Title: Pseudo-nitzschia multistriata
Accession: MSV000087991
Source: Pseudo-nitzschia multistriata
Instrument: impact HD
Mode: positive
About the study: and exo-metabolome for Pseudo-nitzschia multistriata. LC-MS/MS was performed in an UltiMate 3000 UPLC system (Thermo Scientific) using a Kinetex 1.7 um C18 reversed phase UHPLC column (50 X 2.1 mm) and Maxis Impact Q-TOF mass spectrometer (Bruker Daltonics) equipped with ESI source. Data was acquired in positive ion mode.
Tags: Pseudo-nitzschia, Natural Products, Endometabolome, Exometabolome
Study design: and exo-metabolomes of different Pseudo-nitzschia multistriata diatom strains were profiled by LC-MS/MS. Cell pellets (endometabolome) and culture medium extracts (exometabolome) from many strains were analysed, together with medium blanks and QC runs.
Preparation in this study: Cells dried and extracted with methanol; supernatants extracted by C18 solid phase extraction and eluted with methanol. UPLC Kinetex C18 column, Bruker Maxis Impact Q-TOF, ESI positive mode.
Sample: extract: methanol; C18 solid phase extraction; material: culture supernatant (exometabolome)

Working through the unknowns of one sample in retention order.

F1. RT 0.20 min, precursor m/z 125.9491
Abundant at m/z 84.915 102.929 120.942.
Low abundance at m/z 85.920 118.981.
Reads as inorganic or metal-containing ion. Confidence 0.80.

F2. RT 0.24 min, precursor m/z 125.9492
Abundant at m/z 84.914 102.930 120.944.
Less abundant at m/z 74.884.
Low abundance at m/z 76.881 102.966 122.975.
Reads as inorganic or metal-containing ion. Confidence 0.80.

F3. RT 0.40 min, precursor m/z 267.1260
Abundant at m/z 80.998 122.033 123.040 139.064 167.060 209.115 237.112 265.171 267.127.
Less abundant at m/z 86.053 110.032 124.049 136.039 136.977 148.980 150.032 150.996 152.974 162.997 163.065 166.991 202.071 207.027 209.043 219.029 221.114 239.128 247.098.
Unassigned.

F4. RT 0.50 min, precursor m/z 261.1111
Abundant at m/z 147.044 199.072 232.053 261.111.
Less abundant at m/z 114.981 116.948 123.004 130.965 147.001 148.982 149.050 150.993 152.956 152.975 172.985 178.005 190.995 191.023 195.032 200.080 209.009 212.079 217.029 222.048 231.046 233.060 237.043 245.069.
Unknown.

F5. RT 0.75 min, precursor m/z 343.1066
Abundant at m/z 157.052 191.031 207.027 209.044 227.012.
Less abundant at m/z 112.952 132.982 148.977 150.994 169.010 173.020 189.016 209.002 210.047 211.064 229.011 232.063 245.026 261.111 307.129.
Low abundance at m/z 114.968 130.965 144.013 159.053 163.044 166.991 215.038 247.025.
Reads as metal adduct ion. Confidence 0.52.

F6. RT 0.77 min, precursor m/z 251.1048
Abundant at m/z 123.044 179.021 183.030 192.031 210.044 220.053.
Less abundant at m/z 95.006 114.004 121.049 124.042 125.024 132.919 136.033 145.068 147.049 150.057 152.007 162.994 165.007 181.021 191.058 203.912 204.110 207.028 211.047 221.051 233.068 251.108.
Precursor loses C3H9N to 192.031. Low-mass fragments fit 123.044 C7H7O2+.

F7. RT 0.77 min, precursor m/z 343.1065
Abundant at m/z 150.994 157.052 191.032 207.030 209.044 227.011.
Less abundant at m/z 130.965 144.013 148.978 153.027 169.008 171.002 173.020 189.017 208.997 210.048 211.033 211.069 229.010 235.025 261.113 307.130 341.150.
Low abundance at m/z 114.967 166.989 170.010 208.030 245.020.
Reads as metal adduct ion. Confidence 0.52.

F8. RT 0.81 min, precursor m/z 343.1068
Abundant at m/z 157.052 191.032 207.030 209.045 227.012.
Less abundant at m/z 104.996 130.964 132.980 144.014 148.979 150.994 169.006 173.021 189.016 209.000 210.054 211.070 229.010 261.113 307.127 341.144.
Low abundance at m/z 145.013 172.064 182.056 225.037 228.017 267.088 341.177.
Reads as metal adduct ion. Confidence 0.52.

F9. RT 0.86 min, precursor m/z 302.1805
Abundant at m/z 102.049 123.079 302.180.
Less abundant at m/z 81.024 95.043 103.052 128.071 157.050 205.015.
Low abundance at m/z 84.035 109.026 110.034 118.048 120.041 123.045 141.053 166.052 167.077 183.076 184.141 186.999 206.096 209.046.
Low-mass fragments fit 128.071 C6H10NO2+.

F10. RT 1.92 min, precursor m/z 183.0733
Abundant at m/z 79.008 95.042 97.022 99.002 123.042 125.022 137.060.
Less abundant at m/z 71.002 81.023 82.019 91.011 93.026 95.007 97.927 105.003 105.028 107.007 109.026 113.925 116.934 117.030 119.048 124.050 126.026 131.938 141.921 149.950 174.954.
Low-mass fragments fit 124.050 C5H6N3O+.

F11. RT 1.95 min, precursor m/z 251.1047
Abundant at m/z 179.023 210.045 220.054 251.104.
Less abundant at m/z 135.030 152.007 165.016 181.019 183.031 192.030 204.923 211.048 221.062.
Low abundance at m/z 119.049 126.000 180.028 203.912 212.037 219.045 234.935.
Precursor loses C3H9N to 192.030.

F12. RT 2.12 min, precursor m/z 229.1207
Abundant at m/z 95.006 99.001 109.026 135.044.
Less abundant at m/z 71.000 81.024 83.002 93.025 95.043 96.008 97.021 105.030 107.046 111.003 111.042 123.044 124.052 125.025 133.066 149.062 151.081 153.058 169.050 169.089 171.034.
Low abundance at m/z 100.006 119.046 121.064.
Low-mass fragments fit 123.044 C7H7O2+.

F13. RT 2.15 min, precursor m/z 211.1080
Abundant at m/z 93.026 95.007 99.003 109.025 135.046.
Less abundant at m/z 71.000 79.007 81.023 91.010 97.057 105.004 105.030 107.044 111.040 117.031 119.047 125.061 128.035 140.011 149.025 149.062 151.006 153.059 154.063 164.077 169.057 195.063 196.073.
Best ion formula, uncertain: C10H15N2O3+. The call may need more than this one scan. Some main peaks are unassigned, so the spectrum may be mixed.

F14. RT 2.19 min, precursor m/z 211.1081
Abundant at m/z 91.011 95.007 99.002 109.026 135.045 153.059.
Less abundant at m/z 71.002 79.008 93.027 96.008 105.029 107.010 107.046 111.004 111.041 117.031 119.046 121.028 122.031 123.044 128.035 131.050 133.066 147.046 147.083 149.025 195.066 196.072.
Best ion formula, uncertain: C10H15N2O3+. The call may need more than this one scan. Some main peaks are unassigned, so the spectrum may be mixed.

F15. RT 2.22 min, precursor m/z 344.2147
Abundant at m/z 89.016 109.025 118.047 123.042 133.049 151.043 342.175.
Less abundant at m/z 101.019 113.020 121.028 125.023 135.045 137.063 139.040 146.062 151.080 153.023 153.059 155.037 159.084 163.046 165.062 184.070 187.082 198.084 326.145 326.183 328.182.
Low-mass fragments fit 133.049 C5H9O4+, 125.023 C6H5O3+, 121.028 C7H5O2+.

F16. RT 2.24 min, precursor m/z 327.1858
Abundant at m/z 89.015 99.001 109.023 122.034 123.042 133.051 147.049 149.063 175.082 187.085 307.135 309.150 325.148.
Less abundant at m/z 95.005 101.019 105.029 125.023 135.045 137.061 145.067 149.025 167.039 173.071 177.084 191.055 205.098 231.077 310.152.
Low-mass fragments fit 125.023 C6H5O3+.

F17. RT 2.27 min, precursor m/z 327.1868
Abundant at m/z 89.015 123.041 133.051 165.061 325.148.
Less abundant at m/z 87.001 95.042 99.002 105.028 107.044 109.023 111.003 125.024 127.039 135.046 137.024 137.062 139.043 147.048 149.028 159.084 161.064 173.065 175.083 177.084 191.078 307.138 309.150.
Low-mass fragments fit 127.039 C6H7O3+.

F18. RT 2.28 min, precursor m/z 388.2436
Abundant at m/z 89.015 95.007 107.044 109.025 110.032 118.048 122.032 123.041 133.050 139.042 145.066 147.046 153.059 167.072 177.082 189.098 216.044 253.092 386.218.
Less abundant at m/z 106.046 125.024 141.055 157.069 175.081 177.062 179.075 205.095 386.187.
Low-mass fragments fit 141.055 C7H9O3+, 133.050 C5H9O4+.

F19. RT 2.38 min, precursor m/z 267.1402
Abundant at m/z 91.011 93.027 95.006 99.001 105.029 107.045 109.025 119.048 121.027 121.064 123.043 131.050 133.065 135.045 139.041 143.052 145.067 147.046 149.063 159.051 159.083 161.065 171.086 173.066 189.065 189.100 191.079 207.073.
No confident match or formula.
